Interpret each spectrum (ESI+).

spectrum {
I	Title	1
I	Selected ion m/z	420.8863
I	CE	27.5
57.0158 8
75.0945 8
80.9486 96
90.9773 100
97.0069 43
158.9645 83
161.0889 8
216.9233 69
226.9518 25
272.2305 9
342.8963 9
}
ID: Reads as inorganic or metal-containing ion. RT = 1973 s

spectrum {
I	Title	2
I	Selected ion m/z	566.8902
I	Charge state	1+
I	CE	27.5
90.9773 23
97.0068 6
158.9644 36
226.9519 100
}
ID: Reads as inorganic or metal-containing ion. RT = 1974 s

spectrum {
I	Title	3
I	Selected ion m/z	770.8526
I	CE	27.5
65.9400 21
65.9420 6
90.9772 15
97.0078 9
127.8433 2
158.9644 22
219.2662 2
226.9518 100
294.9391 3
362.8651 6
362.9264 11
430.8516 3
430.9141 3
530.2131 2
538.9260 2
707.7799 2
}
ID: Probably not a sample metabolite as such: salt cluster ion, C11H11O22Na12+. A better scan would help confirm this. RT = 1977 s

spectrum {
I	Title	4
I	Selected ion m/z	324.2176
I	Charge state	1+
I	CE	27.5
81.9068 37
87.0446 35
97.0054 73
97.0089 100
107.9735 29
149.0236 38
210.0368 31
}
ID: Ion formula C18H30NO4+; adduct and structure open. A better scan would help confirm this. Some main peaks are unassigned, so the spectrum may be mixed. RT = 1973 s

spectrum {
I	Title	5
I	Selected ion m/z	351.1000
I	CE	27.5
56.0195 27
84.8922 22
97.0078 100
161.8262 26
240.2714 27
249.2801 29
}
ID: Ion formula C19H20KO4+; adduct and structure open. Another ion of the same compound would help confirm this. Some main peaks are unassigned, so the spectrum may be mixed. RT = 1976 s

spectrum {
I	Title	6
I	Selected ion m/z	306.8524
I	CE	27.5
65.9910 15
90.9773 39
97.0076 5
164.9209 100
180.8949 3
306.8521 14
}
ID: Reads as inorganic or metal-containing ion. The spectrum may be mixed. RT = 1978 s

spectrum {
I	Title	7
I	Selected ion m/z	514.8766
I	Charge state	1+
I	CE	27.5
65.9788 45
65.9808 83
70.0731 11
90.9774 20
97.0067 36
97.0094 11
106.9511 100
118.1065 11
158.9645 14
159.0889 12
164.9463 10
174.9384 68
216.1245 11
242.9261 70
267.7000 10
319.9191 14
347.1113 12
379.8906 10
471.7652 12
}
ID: Reads as inorganic or metal-containing ion. RT = 1973 s

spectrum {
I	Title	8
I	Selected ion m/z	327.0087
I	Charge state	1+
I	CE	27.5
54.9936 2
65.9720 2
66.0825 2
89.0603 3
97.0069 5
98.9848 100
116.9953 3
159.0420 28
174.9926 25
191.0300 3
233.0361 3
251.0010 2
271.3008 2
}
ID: Ion formula probably C9H19Cl3O4P+. RT = 1975 s

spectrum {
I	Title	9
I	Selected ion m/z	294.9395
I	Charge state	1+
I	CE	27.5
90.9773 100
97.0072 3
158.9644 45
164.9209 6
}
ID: Reads as inorganic or metal-containing ion. RT = 1977 s

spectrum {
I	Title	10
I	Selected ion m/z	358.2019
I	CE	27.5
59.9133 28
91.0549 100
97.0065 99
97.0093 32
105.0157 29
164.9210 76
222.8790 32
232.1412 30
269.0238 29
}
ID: Ion formula probably C21H28NO4+. Some main peaks are unassigned, so the spectrum may be mixed. RT = 1975 s

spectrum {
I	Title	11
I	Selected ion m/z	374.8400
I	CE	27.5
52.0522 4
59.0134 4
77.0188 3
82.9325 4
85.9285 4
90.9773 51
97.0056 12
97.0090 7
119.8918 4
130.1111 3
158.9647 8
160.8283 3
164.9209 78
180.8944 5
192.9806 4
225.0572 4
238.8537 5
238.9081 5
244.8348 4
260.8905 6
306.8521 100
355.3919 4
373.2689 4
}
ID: Reads as inorganic or metal-containing ion. The spectrum may be mixed. RT = 1978 s

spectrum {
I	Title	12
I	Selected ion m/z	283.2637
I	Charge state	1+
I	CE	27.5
57.0707 11 C4H9+
67.0550 11 C5H7+
69.0707 20 C5H9+
71.0499 7 C4H7O+
71.0864 10 C5H11+
81.0707 31 C6H9+
83.0864 33 C6H11+
85.1018 8 C6H13+
89.0604 19
95.0862 50 C7H11+
97.0053 9
97.0080 19
97.1019 19 C7H13+
109.1018 41 C8H13+
111.1174 13 C8H15+
121.1016 10 C9H13+
123.9616 7
132.0114 6
133.0865 8
135.1173 15 C10H15+
137.1328 10 C10H17+
149.1332 8 C11H17+
156.0893 7
212.7634 7
247.2437 7 C18H31+ (loss of 2 H2O)
262.7847 6
265.2170 7
283.2639 100 precursor
}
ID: C18H35O2+; most likely C18H34O2 as [M+H]+. No structure assigned. RT = 1975 s

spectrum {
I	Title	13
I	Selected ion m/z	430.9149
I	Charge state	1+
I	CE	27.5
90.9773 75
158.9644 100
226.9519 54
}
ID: Probably not a sample metabolite as such: salt cluster ion, C6H6O12Na7+. RT = 1974 s

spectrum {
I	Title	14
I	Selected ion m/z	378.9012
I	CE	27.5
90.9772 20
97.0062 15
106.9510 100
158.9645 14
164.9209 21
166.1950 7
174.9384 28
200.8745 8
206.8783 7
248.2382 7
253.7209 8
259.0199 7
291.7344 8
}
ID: Reads as inorganic or metal-containing ion. RT = 1973 s

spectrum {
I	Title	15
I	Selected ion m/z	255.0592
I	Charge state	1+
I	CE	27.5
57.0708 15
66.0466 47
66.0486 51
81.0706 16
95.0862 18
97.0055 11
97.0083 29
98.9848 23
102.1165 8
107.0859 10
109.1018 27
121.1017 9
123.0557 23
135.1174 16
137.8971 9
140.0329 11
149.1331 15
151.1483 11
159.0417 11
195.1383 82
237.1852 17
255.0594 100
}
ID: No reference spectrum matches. No confident formula. Low-mass fragments fit 123.0557 C6H7N2O+. RT = 1975 s

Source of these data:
Species: Homo sapiens
Instrument: Thermo Q Exactive Orbitrap
Method: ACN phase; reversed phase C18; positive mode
Treatment: adipogenic differentiation cocktail
Material: Adipocyte spheroids
Time: day 19
Strain: TERT-hWA
Extract: ACN phase
Dataset: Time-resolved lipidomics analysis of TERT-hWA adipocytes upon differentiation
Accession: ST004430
